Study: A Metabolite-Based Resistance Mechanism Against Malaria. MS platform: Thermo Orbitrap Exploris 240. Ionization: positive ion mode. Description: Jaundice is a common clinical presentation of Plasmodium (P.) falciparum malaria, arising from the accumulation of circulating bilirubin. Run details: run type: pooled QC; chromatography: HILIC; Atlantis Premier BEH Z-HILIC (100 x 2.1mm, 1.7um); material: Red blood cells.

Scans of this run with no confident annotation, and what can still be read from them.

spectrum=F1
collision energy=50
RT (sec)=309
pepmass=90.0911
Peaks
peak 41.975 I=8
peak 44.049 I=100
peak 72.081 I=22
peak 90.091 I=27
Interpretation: C4H12NO+; most likely C4H11NO as [M+H]+. No structure assigned. The spectrum may be mixed.
Possible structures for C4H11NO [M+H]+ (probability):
41% Dimethylethanolamine, CN(C)CCO
12% 2-(ethylamino)ethanol, CCNCCO
3% 1-aminobutan-2-ol, CCC(O)CN
44% something else
Fragment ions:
90.091 C4H12NO+ precursor
72.081 C4H10N+ (H2O lost)
44.049 C2H6N+ (C2H6O lost)

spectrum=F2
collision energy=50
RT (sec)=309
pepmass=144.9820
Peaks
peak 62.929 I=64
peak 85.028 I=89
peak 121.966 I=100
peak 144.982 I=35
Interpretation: Likely inorganic or metal-containing ion. A better scan would help confirm this. The spectrum may be mixed.

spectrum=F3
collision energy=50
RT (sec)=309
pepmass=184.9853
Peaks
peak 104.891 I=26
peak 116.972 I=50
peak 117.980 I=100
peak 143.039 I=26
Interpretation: Likely inorganic or metal-containing ion.

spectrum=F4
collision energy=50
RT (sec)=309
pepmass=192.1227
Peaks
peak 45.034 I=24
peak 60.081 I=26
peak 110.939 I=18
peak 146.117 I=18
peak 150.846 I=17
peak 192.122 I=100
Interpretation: C8H18NO4+; most likely C8H17NO4 as [M+H]+. No structure assigned.
Fragment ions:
192.122 C8H18NO4+ precursor
146.117 C7H16NO2+ (CH2O2 lost)
60.081 C3H10N+ (C5H8O4 lost)
45.034 C2H5O+ (C6H13NO3 lost)

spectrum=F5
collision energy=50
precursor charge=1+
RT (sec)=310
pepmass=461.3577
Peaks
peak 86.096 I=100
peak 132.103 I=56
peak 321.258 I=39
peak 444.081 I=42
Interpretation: Best ion formula, uncertain: C24H49N2O6+.
Fragment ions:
132.103 C6H14NO2+
86.096 C5H12N+

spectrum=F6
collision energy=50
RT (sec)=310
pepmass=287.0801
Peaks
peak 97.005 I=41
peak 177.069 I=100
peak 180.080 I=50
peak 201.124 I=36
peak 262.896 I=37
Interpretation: Best ion formula, uncertain: C9H21O6P2+. A better scan would help confirm this.

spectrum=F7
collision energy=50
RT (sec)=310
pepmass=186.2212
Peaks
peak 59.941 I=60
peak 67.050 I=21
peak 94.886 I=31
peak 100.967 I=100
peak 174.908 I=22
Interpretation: Best ion formula, uncertain: C12H28N+. Much of the strong signal is not assigned to this ion. The spectrum may be mixed.

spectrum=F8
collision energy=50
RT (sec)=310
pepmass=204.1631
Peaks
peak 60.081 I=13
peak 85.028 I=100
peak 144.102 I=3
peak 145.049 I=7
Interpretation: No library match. No confident formula. The spectrum may be mixed.

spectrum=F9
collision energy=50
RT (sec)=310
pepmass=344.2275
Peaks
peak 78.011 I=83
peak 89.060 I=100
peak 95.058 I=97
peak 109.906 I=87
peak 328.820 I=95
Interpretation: Likely heptaethylene glycol, OCCOCCOCCOCCOCCOCCOCCO (C14H30O8, [M+NH4]+).

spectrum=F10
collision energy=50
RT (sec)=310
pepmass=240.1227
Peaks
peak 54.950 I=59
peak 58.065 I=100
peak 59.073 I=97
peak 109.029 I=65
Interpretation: C12H18NO4+; most likely C12H17NO4 as [M+H]+. No structure assigned.
Fragment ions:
109.029 C6H5O2+ (C6H13NO2 lost)
58.065 C3H8N+ (C9H10O4 lost)

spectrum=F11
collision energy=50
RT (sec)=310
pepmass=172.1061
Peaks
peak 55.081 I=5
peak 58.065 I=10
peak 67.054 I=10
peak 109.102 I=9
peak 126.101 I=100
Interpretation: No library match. No confident formula. Losses from the precursor: CH2O2 to 126.101. Fragments with one fitting formula: 58.065 C3H8N+. The spectrum may be mixed.

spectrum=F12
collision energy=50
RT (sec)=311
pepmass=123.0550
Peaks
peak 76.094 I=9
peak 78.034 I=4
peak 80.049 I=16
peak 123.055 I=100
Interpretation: C6H7N2O+; most likely C6H6N2O as [M+H]+. No structure assigned.
Possible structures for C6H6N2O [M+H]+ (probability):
43% Nicotinamide, NC(=O)c1cccnc1
7% Isonicotinamide, NC(=O)c1ccncc1
50% something else
Fragment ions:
123.055 C6H7N2O+ precursor
80.049 C5H6N+ (HNCO lost)
78.034 C5H4N+ (CH3NO lost)

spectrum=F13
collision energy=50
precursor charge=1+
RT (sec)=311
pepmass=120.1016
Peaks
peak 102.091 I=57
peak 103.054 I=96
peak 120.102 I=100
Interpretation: C5H14NO2+; most likely C5H13NO2 as [M+H]+. No structure assigned. The spectrum may be mixed.

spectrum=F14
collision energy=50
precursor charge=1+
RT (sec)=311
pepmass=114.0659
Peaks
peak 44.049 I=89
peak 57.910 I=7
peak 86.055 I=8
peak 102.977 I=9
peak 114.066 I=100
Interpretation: C4H8N3O+; most likely C4H7N3O as [M+H]+. No structure assigned.
Possible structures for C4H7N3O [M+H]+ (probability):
37% Creatinine, CN1CC(=O)NC1=N
63% something else
Fragment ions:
114.066 C4H8N3O+ precursor
44.049 C2H6N+ (C2H2N2O lost)

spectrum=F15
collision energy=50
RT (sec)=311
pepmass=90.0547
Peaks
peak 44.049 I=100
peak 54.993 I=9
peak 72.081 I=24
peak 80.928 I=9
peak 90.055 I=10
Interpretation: C3H8NO2+; most likely C3H7NO2 as [M+H]+. No structure assigned.
Possible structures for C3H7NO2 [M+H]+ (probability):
34% Sarcosine, CNCC(=O)O
66% something else
Fragment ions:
90.055 C3H8NO2+ precursor
44.049 C2H6N+ (CH2O2 lost)

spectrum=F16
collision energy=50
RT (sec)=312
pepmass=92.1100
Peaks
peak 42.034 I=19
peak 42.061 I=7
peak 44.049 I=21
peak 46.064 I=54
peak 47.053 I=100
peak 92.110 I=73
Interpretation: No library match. No confident formula. Losses from the precursor: C2H7N to 47.053.
